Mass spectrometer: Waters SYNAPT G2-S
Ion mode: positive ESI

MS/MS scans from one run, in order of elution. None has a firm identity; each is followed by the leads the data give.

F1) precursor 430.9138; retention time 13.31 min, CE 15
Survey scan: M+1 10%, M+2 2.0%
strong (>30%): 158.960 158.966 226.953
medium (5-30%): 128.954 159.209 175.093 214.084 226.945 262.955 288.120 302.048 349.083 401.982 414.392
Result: Reads as salt cluster ion (C6O6F9Na4+). A better scan would help confirm this. (p = 0.89)

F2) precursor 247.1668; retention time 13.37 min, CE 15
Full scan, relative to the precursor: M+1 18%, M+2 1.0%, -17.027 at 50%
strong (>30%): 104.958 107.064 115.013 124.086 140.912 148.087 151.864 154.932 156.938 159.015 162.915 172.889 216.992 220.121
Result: Best ion formula, uncertain: C12H19N6+. A better scan would help confirm this. Much of the strong signal is not assigned to this ion.

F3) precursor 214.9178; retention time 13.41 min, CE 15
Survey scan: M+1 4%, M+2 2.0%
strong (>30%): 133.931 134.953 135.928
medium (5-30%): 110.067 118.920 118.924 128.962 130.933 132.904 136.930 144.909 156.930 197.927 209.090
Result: Likely inorganic or metal-containing ion. A better scan would help confirm this. (p = 0.78)

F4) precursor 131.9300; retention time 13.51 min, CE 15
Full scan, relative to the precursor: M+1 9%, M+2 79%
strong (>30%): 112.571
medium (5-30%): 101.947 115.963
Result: Likely inorganic or metal-containing ion. A better scan would help confirm this. (p = 0.78)

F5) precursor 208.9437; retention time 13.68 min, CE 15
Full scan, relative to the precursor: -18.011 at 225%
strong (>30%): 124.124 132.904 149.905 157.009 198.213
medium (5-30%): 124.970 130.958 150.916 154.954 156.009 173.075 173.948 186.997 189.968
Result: Likely inorganic or metal-containing ion. A better scan would help confirm this. (p = 0.78)

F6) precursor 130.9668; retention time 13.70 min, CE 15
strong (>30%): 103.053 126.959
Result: Likely inorganic or metal-containing ion. A better scan would help confirm this. (p = 0.78) The spectrum may be mixed.

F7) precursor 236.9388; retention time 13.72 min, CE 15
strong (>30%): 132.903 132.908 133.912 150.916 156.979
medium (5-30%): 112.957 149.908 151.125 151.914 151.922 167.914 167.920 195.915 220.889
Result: Likely inorganic or metal-containing ion. A better scan would help confirm this. (p = 0.78) The spectrum may be mixed.

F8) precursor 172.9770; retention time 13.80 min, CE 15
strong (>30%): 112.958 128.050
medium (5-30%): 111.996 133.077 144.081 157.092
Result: Likely inorganic or metal-containing ion. A better scan would help confirm this. (p = 0.78) The spectrum may be mixed.

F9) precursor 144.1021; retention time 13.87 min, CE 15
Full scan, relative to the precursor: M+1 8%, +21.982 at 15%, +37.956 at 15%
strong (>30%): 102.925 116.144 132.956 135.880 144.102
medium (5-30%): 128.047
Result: Best ion formula, uncertain: C7H14NO2+. Much of the strong signal is not assigned to this ion.

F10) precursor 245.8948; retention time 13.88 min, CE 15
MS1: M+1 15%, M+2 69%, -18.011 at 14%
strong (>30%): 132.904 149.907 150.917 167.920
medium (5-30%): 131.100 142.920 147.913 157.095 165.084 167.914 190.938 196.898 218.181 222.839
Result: Likely inorganic or metal-containing ion. (p = 0.80)

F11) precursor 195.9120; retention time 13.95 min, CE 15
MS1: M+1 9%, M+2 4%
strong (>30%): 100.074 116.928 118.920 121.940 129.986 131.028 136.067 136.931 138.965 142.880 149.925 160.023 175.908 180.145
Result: Likely inorganic or metal-containing ion. A better scan would help confirm this. (p = 0.78)

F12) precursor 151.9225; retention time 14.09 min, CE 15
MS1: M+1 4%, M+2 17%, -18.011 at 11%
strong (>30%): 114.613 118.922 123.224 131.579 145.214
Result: Likely inorganic or metal-containing ion. A better scan would help confirm this. (p = 0.78)

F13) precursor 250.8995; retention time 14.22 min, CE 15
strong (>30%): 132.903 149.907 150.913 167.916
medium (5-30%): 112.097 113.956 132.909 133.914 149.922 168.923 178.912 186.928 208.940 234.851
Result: Likely inorganic or metal-containing ion. (p = 0.80) The spectrum may be mixed.

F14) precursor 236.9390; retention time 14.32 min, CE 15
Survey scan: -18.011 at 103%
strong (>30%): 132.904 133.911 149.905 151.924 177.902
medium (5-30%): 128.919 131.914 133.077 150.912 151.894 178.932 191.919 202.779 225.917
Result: Likely inorganic or metal-containing ion. A better scan would help confirm this. (p = 0.78)

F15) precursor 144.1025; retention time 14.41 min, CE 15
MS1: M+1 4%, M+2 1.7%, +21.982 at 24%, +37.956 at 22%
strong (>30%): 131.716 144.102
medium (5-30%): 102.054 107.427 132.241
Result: Best ion formula, uncertain: C7H14NO2+. A better scan would help confirm this.
